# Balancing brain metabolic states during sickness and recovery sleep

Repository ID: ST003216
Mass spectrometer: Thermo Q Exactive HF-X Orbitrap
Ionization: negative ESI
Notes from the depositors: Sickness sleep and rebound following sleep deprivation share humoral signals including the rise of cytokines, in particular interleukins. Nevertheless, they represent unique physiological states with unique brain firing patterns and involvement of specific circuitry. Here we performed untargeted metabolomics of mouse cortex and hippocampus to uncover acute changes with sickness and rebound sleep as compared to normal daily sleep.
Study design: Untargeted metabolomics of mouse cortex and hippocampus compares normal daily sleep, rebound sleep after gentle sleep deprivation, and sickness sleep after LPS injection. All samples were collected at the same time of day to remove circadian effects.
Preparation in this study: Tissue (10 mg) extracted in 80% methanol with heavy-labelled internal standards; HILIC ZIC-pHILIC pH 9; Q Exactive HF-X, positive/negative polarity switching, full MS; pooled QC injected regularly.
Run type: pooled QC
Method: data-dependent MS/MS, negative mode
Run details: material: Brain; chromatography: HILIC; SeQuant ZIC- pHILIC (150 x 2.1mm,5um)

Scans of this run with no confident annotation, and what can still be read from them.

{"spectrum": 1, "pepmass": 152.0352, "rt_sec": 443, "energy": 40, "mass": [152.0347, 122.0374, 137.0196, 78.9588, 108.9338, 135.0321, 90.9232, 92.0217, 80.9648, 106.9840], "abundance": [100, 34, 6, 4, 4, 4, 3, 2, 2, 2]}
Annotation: Likely formula C7H7NO3 ([M-H]-, ion C7H6NO3-).

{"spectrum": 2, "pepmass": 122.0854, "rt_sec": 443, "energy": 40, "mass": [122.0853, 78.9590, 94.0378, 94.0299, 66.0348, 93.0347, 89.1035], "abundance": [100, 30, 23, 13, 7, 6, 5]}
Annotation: Low-mass fragments fit 66.0348 C4H4N-. No formula scored well. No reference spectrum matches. The spectrum may be mixed.

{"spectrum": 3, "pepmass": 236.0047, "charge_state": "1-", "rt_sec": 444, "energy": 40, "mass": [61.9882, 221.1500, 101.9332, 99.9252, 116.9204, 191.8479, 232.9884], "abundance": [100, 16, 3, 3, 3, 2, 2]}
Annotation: Ion formula probably C6H6NO9-. (p = 0.58)

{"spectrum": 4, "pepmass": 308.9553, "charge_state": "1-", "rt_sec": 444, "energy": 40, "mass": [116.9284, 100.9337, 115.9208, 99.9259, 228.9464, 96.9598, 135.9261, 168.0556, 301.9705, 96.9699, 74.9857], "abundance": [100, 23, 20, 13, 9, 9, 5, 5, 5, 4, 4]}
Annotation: Reads as inorganic or metal-containing ion. (p = 0.80)

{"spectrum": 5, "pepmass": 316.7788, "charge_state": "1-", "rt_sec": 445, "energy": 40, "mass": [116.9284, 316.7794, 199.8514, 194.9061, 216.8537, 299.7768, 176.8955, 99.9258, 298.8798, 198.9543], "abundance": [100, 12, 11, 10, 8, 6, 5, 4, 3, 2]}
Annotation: Reads as inorganic or metal-containing ion. (p = 0.80)

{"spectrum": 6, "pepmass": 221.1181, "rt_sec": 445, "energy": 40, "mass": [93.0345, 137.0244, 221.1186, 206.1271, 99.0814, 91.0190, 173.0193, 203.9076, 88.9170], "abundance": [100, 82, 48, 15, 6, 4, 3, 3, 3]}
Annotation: Tentatively Hexyl salicylate, CCCCCCOC(=O)c1ccccc1O or a related isomer (C13H18O3, [M-H]-). Class: Benzene and substituted derivatives. (p = 0.51).
Chance of each structure for C13H18O3 [M-H]-: Hexyl salicylate, CCCCCCOC(=O)c1ccccc1O: 0.39; none of these: 0.61
Peak assignments: 93.0345 = C6H5O-; 99.0814 = C6H11O-; 137.0244 = C7H5O3- loss of C6H12; 221.1186 = C13H17O3- precursor

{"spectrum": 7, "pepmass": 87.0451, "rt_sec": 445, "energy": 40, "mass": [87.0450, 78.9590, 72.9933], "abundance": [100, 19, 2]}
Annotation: Likely formula C4H8O2 ([M-H]-, ion C4H7O2-).

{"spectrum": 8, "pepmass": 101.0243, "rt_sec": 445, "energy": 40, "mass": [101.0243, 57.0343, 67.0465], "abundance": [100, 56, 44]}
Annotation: Ion formula C4H5O3-; adduct and structure open. A better scan would help confirm this. (p = 0.98) The spectrum may be mixed.
Peak assignments: 57.0343 = C3H5O- loss of CO2; 101.0243 = C4H5O3- precursor

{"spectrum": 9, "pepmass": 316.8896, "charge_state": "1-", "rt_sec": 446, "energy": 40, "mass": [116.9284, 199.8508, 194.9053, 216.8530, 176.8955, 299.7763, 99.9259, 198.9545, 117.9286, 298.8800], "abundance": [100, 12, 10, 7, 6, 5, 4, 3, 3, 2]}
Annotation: Reads as inorganic or metal-containing ion. (p = 0.80) The spectrum may be mixed.

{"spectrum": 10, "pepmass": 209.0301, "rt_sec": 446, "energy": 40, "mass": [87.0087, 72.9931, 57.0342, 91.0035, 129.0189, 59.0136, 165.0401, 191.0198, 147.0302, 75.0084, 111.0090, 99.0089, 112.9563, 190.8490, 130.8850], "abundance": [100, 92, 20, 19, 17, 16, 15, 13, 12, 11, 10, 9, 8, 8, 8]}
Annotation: [M-H]- of C6H10O8; best candidate, uncertain: Mucic acid, O=C(O)C(O)C(O)C(O)C(O)C(=O)O. (p = 0.56).
Chance of each structure for C6H10O8 [M-H]-: Mucic acid, O=C(O)C(O)C(O)C(O)C(O)C(=O)O: 0.56; 2-hydroxy-2-(1,2,3-trihydroxypropyl)propanedioic acid, O=C(O)C(O)(C(=O)O)C(O)C(O)CO: 0.05; none of these: 0.39
Peak assignments: 57.0342 = C3H5O-; 59.0136 = C2H3O2-; 72.9931 = C2HO3-; 75.0084 = C2H3O3-; 87.0087 = C3H3O3-; 91.0035 = C2H3O4-; 99.0089 = C4H3O3-; 111.0090 = C5H3O3- loss of CH6O5; 129.0189 = C5H5O4- loss of CH4O4; 147.0302 = C5H7O5- loss of CH2O3; 165.0401 = C5H9O6- loss of CO2; 191.0198 = C6H7O7- loss of H2O

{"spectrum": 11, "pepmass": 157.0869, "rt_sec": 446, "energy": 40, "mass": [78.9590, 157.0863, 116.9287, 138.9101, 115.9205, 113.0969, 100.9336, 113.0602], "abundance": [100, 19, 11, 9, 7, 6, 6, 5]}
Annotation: Reads as inorganic or metal-containing ion. (p = 0.80) The spectrum may be mixed.

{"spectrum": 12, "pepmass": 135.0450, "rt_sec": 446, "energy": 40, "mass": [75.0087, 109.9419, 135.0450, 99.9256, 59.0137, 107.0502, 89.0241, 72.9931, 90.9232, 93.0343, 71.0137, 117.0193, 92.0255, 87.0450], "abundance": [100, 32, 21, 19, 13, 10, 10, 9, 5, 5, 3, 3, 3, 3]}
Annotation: Likely formula C8H8O2 ([M-H]-, ion C8H7O2-). The spectrum may be mixed.

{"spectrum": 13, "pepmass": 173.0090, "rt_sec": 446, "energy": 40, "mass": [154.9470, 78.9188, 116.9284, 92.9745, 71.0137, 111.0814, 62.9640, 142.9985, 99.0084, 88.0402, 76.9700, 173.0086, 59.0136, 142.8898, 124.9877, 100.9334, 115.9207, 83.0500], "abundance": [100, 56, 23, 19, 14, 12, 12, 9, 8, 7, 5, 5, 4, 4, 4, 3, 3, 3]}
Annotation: Likely formula C6H6O6 ([M-H]-, ion C6H5O6-). Some main peaks are unassigned, so the spectrum may be mixed. The spectrum may be mixed.

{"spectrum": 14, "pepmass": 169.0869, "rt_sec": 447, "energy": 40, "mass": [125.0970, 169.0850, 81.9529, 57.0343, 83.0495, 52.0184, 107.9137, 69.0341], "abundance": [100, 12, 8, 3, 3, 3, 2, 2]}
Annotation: Likely formula C9H14O3 ([M-H]-, ion C9H13O3-). A better scan would help confirm this. (p = 0.90) The spectrum may be mixed.
Chance of each structure for C9H14O3 [M-H]-: CC(=O)C1CC(C(=O)O)C1(C)C: 0.13; 2,2-dimethyl-4-oxocyclohexane-1-carboxylic acid, CC1(C)CC(=O)CCC1C(=O)O: 0.07; 3,3-dimethyl-4-oxocyclohexane-1-carboxylic acid, CC1(C)CC(C(=O)O)CCC1=O: 0.04; 2,2-dimethyl-5-oxocyclohexane-1-carboxylic acid, CC1(C)CCC(=O)CC1C(=O)O: 0.04; 1-methyl-2-oxabicyclo[2.2.2]octane-3-carboxylic acid, CC12CCC(CC1)C(C(=O)O)O2: 0.03; none of these: 0.69
Peak assignments: 125.0970 = C8H13O- loss of CO2; 169.0850 = C9H13O3- precursor

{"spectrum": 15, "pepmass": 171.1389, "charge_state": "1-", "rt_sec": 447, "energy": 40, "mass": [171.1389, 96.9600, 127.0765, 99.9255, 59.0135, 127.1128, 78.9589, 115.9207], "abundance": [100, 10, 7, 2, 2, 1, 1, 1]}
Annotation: Likely formula C10H20O2 ([M-H]-, ion C10H19O2-).

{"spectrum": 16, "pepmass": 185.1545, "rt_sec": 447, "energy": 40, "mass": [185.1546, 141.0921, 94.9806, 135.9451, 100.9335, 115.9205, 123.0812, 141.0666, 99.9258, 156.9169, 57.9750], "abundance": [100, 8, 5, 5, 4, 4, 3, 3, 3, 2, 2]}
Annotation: Likely formula C11H22O2 ([M-H]-, ion C11H21O2-).

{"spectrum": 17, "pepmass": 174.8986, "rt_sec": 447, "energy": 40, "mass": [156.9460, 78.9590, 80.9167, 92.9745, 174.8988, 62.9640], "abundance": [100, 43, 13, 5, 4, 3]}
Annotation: Reads as inorganic or metal-containing ion. (p = 0.80) The spectrum may be mixed.

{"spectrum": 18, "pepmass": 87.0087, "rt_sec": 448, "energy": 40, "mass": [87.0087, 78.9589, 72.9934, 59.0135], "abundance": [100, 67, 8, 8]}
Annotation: Likely formula C3H4O3 ([M-H]-, ion C3H3O3-). The spectrum may be mixed.

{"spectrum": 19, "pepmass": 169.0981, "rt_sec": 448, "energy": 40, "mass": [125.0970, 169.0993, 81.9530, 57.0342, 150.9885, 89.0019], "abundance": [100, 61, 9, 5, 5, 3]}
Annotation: Ion formula probably C8H13N2O2-. The spectrum may be mixed.

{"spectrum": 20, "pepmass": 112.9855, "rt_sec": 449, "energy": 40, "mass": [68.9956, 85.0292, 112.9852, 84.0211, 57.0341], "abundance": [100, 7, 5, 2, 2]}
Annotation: Likely Trifluoroacetic acid, O=C(O)C(F)(F)F (C2HF3O2, [M-H]-). Class: Carboxylic acids and derivatives. (p = 0.81).
Chance of each structure for C2HF3O2 [M-H]-: Trifluoroacetic acid, O=C(O)C(F)(F)F: 0.81; none of these: 0.19
Peak assignments: 68.9956 = CF3- loss of CO2; 112.9852 = C2F3O2- precursor

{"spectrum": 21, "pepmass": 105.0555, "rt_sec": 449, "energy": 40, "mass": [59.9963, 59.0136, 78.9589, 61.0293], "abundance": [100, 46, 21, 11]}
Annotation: Ion formula C4H9O3-; adduct and structure open. Some main peaks are unassigned, so the spectrum may be mixed.

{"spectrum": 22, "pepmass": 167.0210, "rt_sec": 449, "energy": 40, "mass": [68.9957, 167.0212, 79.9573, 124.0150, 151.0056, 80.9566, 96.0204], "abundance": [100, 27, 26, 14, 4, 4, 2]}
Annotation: Ion formula C5H3N4O3-; adduct and structure open. Some main peaks are unassigned, so the spectrum may be mixed. The spectrum may be mixed.

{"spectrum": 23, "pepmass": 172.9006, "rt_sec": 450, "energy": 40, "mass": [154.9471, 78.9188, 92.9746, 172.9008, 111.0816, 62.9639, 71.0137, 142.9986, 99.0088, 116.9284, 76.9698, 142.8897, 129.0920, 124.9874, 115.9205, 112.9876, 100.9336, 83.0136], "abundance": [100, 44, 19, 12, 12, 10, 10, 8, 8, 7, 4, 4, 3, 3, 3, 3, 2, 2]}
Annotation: No formula scored well. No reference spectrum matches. The spectrum may be mixed.

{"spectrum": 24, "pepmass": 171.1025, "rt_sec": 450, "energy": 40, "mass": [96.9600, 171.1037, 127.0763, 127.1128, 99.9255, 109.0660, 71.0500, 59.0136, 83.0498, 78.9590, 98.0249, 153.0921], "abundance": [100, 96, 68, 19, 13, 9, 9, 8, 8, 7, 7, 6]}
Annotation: Ion formula probably C9H15O3-. The spectrum may be mixed.

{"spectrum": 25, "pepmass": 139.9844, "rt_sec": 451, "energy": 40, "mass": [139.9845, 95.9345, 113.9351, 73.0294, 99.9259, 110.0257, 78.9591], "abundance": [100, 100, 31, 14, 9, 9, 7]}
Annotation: Likely formula C2H7NO2S2 ([M-H]-, ion C2H6NO2S2-). (p = 0.80).
Chance of each structure for C2H7NO2S2 [M-H]-: Thiotaurine, NCCS(=O)(O)=S: 0.46; [hydroxysulfonothioyl(methyl)amino]methane, CN(C)S(=O)(O)=S: 0.16; none of these: 0.38
